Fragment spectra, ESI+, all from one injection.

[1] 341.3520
282.282: 100 = C18H36NO+ (C3H9N lost) | 60.082: 99 = C3H10N+ | 283.284: 31 | 97.102: 31 = C7H13+ | 247.246: 23 | 43.057: 22 | 72.081: 19 = C4H10N+ | 71.089: 19 |
121.104: 16 | 93.069: 16 = C7H9+ | 109.105: 16 | 57.071: 16 = C4H9+ | 83.089: 15 | 95.087: 15 = C7H11+ | 282.269: 13 | 114.089: 12 |
69.078: 9 | 152.056: 9 | 100.075: 7 = C5H10NO+
Annotation?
C21H45N2O+; most likely C21H45N2O as [M]+. No structure assigned. RT = 525 s

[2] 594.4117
282.278: 100 = C18H36NO+ | 304.260: 35 | 265.250: 29 = C18H33O+ | 247.247: 13 | 576.547: 11 | 111.120: 4 | 109.104: 4
What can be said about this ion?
Tentative composition C30H61NO8P+. This scan alone may not settle the call. RT = 526 s.
Possible structures for C30H60NO8P [M+H]+ (probability): CCCCCCCCCCCCCCCC(=O)NCCOP(=O)(O)OCC(O)COC(=O)CCCCCCCC 0.22; other 0.78

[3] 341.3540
60.082: 100 = C3H10N+ | 282.278: 69 = C18H36NO+ (C3H9N lost) | 69.072: 37 | 248.238: 35 | 97.099: 30 = C7H13+ | 55.057: 29 | 83.087: 28 = C6H11+ | 67.056: 27 = C5H7+ |
247.240: 26 | 191.173: 23 | 81.070: 22 = C6H9+ | 72.081: 19 = C4H10N+ | 100.075: 17 = C5H10NO+ | 95.089: 16 | 87.052: 15 | 85.102: 15 = C6H13+ |
57.071: 12 = C4H9+ | 107.083: 9 | 86.103: 5 | 79.056: 5 = C6H7+
Best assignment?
C21H45N2O+; most likely C21H45N2O as [M]+. No structure assigned. RT = 526 s

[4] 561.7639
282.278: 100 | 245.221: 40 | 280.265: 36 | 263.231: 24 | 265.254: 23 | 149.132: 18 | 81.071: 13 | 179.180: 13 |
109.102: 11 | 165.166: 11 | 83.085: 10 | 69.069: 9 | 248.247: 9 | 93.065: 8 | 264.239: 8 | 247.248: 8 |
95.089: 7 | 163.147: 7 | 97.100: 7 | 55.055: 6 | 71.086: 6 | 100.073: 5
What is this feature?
Small ions: 109.102 C8H13+, 97.100 C7H13+, 83.085 C6H11+, 81.071 C6H9+, 71.086 C5H11+, 69.069 C5H9+, 55.055 C4H7+. Formula: undetermined. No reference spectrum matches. RT = 527 s

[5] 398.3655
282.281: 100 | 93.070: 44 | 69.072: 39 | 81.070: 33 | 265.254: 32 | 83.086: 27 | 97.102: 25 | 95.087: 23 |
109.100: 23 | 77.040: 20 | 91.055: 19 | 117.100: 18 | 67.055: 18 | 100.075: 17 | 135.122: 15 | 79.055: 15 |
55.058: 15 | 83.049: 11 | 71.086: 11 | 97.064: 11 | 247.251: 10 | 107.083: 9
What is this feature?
Small ions: 97.102 C7H13+, 95.087 C7H11+, 91.055 C7H7+, 83.086 C6H11+, 79.055 C6H7+, 71.086 C5H11+, 67.055 C5H7+. Formula: undetermined. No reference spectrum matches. RT = 527 s

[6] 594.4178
282.278: 100 = C18H36NO+ | 304.262: 38 = C20H34NO+ | 265.253: 14 = C18H33O+ | 247.240: 13 = C18H31+ | 594.427: 9 | 198.180: 9 | 109.103: 8 = C8H13+ | 379.390: 7 = C26H51O+ |
97.103: 6 = C7H13+ | 135.115: 6 = C10H15+ | 83.086: 5 = C6H11+ | 189.097: 5 | 81.069: 4 = C6H9+
Identity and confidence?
Tentative composition C30H61NO8P+. This scan alone may not settle the call. RT = 530 s.
Possible structures for C30H60NO8P [M+H]+ (probability): CCCCCCCCCCCCCCCC(=O)NCCOP(=O)(O)OCC(O)COC(=O)CCCCCCCC 0.22; other 0.78

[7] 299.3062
282.278: 100 = C18H36NO+ (NH3 lost) | 69.071: 68 = C5H9+ | 83.086: 57 = C6H11+ | 97.101: 45 = C7H13+ | 247.242: 45 | 265.251: 42 | 57.071: 34 = C4H9+ | 135.115: 30 |
95.085: 29 = C7H11+ | 81.070: 28 = C6H9+ | 97.064: 26 = C6H9O+ | 55.056: 25 | 93.070: 24 = C7H9+ | 121.100: 23 = C9H13+ | 71.086: 23 = C5H11+ | 111.079: 23 = C7H11O+ |
149.129: 21 | 109.100: 21 = C8H13+ | 100.075: 20 = C5H10NO+ | 107.087: 19 = C8H11+ | 67.055: 19 = C5H7+ | 114.089: 17
Which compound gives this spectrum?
C18H39N2O+; most likely C18H38N2O as [M+H]+. No structure assigned. Likely class: Fatty Acyls. This scan alone may not settle the call. RT = 531 s

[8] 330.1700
133.064: 100 = C9H9O+ | 163.073: 85 | 105.070: 66 = C8H9+ | 145.061: 37 | 107.049: 26 = C7H7O+ | 121.066: 22 = C8H9O+ | 147.085: 21 | 189.097: 19 |
121.061: 15 | 115.053: 15 = C9H7+ | 103.059: 10 | 91.058: 10 | 79.056: 8 = C6H7+ | 109.069: 7
What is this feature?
Tentative composition C19H24NO4+. Another ion of the same compound would help confirm this. RT = 531 s

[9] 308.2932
291.267: 100 = C20H35O+ (NH3 lost) | 95.085: 97 = C7H11+ | 69.070: 81 = C5H9+ | 273.254: 77 | 67.055: 76 = C5H7+ | 83.084: 66 = C6H11+ | 81.070: 65 = C6H9+ | 133.100: 64 = C10H13+ |
93.068: 60 | 121.100: 59 = C9H13+ | 55.057: 59 | 100.075: 41 = C5H10NO+ | 119.086: 38 = C9H11+ | 109.102: 34 = C8H13+ | 135.115: 34 | 91.053: 33 = C7H7+ |
107.084: 32 = C8H11+ | 105.070: 30 = C8H9+ | 84.082: 28 = C5H10N+ | 128.106: 27 = C7H14NO+ | 123.120: 27 | 97.100: 25 = C7H13+
What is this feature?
Tentative composition C20H38NO+. RT = 533 s

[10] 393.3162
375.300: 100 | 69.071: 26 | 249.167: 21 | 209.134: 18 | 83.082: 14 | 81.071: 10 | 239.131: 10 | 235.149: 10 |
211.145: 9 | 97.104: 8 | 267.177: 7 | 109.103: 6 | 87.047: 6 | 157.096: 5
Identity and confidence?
Tentative composition C28H41O+. This scan alone may not settle the call. RT = 534 s

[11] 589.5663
282.281: 100 = C18H36NO+ | 308.297: 77 = C20H38NO+ | 291.270: 71 = C20H35O+ | 273.260: 22 = C20H33+ | 265.253: 16 = C18H33O+ | 247.244: 13 = C18H31+ | 109.102: 12 = C8H13+ | 121.102: 9 = C9H13+ |
97.102: 8 = C7H13+ | 135.117: 8 = C10H15+ | 81.070: 8 = C6H9+ | 114.092: 8 = C6H12NO+ | 123.117: 7 = C9H15+ | 149.134: 7 = C11H17+ | 95.085: 7 = C7H11+ | 179.181: 6 = C13H23+ |
83.087: 6 = C6H11+ | 156.140: 6 | 191.181: 6 = C14H23+ | 111.117: 5 = C8H15+ | 193.201: 5 | 306.259: 5
Best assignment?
Tentative composition C38H73N2O2+. RT = 534 s

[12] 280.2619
150.026: 100 | 81.070: 59 = C6H9+ | 149.023: 54 | 55.056: 37 = C4H7+ | 95.086: 35 = C7H11+ | 121.026: 29 | 109.100: 27 = C8H13+ | 83.085: 24 = C6H11+ |
69.070: 23 = C5H9+ | 105.067: 20 | 151.112: 20 = C10H15O+ | 67.055: 20 = C5H7+ | 149.014: 19 | 41.039: 19 = C3H5+ | 91.057: 19 | 245.220: 19 |
93.069: 15 = C7H9+ | 107.081: 12 | 57.069: 12 = C4H9+ | 133.103: 9 | 119.081: 9 | 97.103: 8
Identity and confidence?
Tentative composition C18H34NO+. RT = 537 s

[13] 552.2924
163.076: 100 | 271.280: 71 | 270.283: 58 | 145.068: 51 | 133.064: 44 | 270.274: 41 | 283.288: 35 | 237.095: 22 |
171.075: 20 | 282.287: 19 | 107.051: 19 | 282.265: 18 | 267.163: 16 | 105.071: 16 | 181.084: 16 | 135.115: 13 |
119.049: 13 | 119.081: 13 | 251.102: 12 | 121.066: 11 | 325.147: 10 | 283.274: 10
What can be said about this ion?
Tentative composition C32H42NO7+. This scan alone may not settle the call. RT = 537 s

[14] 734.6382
681.596: 100 = C44H77N2O3+ (2 H2O + NH3 lost) | 717.608: 99 = C44H81N2O5+ (NH3 lost) | 699.609: 92 = C44H79N2O4+ (H2O + NH3 lost) | 663.580: 88 = C44H75N2O2+ (H9NO3 lost) | 417.349: 54 = C26H45N2O2+ | 681.564: 46 | 401.353: 30 = C26H45N2O+ | 453.337: 26 |
400.316: 20 = C21H42N3O4+ | 699.517: 19 | 435.316: 18 | 384.327: 17 = C26H42NO+ | 382.315: 14 | 399.328: 13 = C27H43O2+ | 717.478: 11 | 663.527: 11 |
384.318: 8 = C21H42N3O3+ | 349.270: 8 = C17H37N2O5+ | 698.595: 8 | 282.272: 7 | 271.278: 7 | 105.070: 7 = C8H9+
Annotation?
Tentative composition C44H84N3O5+. Another ion of the same compound would help confirm this. RT = 537 s

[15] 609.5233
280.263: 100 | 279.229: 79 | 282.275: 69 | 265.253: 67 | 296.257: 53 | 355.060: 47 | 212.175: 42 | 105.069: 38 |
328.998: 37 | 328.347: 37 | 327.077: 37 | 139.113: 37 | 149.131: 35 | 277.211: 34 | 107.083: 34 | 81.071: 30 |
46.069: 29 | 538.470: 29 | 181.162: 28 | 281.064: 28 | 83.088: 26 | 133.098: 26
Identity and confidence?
Small ions: 81.071 C6H9+. Formula: undetermined. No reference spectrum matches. RT = 538 s

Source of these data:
Source given for the study: unidentified soil organisms
Acquired on: TripleTOF 5600
Method: positive mode, TripleTOF 5600
Material: soil
Title: Nitrogen deposition soil samples
Accession: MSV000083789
